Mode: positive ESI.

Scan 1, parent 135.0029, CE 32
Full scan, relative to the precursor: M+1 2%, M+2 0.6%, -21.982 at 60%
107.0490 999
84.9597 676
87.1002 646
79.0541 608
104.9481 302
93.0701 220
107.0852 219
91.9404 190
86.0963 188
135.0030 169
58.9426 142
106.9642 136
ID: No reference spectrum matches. Formula: undetermined. RT 70 s.

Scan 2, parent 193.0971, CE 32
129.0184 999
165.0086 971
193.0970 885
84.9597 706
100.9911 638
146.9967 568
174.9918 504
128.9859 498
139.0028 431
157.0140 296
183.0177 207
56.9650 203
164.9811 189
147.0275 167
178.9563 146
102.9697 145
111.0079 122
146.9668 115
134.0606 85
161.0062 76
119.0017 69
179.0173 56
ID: The ion is C10H13N2O2+. A better scan would help confirm this. Some main peaks are unassigned, so the spectrum may be mixed. The spectrum may be mixed. RT 73 s.

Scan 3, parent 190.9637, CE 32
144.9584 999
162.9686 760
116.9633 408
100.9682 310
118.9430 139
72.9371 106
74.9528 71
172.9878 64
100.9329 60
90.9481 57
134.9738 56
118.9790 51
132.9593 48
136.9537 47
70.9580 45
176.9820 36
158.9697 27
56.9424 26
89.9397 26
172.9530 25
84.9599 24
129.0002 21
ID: Reads as inorganic or metal-containing ion. The spectrum may be mixed. RT 74 s.

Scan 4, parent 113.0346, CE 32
113.0344 999 C4H5N2O2+ (precursor)
70.0288 217 C3H4NO+ (loss of HNCO)
96.0080 168 C4H2NO2+ (loss of NH3)
99.0036 46
68.0498 43
95.0241 26 C4H3N2O+ (loss of H2O)
95.0115 24
67.0545 21
85.0279 21
57.0336 17 C3H5O+ (loss of CN2O)
85.0759 17
96.0442 15
70.0649 15
95.0484 15
86.0598 15
67.0178 13
69.0447 13 C3H5N2+ (loss of CO2)
55.0179 13 C3H3O+ (loss of CH2N2O)
80.9926 12
71.0490 12
95.0856 12
86.0712 11
ID: Tentatively Uracil, O=c1cc[nH]c(=O)[nH]1 (C4H4N2O2, [M+H]+). The spectrum may be mixed. RT 70 s.
Possible structures for C4H4N2O2 [M+H]+ (probability): Uracil, O=c1cc[nH]c(=O)[nH]1 0.67 | none of these 0.33

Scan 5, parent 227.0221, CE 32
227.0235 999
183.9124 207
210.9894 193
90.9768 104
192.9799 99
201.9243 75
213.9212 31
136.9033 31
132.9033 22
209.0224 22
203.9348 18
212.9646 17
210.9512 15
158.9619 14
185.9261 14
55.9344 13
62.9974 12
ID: Reads as inorganic or metal-containing ion. RT 75 s.

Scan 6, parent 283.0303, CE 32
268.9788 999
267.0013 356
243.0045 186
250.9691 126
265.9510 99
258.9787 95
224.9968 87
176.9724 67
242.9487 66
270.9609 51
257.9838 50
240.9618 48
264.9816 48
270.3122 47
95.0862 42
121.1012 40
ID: Reads as inorganic or metal-containing ion. RT 70 s.

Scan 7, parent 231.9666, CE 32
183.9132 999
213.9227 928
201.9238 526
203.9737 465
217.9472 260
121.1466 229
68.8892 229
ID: Reads as inorganic or metal-containing ion. RT 70 s.

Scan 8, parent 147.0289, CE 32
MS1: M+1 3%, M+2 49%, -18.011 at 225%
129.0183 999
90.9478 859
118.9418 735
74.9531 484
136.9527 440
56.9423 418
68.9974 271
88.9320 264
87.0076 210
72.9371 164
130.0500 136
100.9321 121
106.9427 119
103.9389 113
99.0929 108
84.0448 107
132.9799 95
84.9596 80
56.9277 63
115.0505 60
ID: Tentatively Acetonedicarboxylic acid, O=C(O)CC(=O)CC(=O)O (C5H6O5, [M+H]+). Some main peaks are unassigned, so the spectrum may be mixed. RT 74 s.

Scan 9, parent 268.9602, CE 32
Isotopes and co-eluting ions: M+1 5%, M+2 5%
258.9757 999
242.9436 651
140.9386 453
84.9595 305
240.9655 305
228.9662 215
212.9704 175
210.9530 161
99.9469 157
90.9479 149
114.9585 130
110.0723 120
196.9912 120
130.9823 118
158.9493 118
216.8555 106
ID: Reads as inorganic or metal-containing ion. RT 75 s.

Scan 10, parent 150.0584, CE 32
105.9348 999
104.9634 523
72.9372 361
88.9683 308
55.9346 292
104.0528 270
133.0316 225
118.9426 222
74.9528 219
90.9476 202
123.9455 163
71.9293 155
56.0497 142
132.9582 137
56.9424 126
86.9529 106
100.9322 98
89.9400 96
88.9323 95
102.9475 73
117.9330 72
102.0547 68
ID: The ion is C5H12NO2S+. Some main peaks are unassigned, so the spectrum may be mixed. The spectrum may be mixed. RT 73 s.

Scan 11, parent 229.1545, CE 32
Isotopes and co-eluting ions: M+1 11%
229.1545 999 C11H21N2O3+ (precursor)
142.0864 136 C7H12NO2+ (loss of C4H9NO)
70.0652 43 C4H8N+
169.0356 21
210.9886 19
60.0809 18 C3H10N+
124.0756 13 C7H10NO+
114.0551 11 C5H8NO2+
170.0808 10 C8H12NO3+ (loss of C3H9N)
58.0654 10 C3H8N+
87.9764 8
184.9141 8
192.9792 7
134.9034 6
61.0399 5
ID: Tentatively Tmap, CC(C(=O)N1CCCC1C(=O)[O-])[N+](C)(C)C (C11H21N2O3, [M]+). RT 71 s.
Possible structures for C11H20N2O3 [M]+ (probability): Tmap, CC(C(=O)N1CCCC1C(=O)[O-])[N+](C)(C)C 0.68 | none of these 0.32

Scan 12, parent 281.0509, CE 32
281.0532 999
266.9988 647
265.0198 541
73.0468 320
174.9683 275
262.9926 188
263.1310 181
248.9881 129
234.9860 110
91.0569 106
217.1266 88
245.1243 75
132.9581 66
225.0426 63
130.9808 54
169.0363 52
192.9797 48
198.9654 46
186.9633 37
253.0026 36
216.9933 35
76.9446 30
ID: Reads as siloxane background ion. RT 73 s.

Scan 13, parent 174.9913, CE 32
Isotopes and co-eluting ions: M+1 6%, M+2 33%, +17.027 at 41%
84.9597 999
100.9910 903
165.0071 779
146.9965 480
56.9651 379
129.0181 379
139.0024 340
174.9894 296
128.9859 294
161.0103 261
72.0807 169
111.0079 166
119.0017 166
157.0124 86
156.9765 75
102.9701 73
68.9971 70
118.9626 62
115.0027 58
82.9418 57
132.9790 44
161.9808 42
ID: Reads as calcium adduct ion (CaC5H6NO2Na+). RT 73 s.

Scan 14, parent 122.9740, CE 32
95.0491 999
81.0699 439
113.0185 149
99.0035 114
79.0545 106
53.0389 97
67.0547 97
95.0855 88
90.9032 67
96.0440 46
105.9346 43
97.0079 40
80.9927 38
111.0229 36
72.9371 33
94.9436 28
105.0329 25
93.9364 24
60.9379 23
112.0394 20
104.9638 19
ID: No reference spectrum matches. Formula: undetermined. The spectrum may be mixed. RT 70 s.

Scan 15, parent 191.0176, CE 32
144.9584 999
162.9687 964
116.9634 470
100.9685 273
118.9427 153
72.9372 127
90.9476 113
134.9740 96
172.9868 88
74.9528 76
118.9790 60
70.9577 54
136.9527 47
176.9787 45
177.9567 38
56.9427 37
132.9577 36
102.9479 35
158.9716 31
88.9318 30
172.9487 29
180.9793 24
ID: The ion is C5H4N4NaO3+. This ion alone may not settle the call. Some main peaks are unassigned, so the spectrum may be mixed. The spectrum may be mixed. RT 75 s.

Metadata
Organism or sample type: Homo sapiens
Mass spectrometer: Thermo Q Exactive HF-X Orbitrap
Preparation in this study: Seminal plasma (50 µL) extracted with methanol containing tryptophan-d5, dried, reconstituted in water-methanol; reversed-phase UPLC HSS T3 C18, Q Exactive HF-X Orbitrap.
Material: NIST SRM 1950 blood plasma
Run type: standard
This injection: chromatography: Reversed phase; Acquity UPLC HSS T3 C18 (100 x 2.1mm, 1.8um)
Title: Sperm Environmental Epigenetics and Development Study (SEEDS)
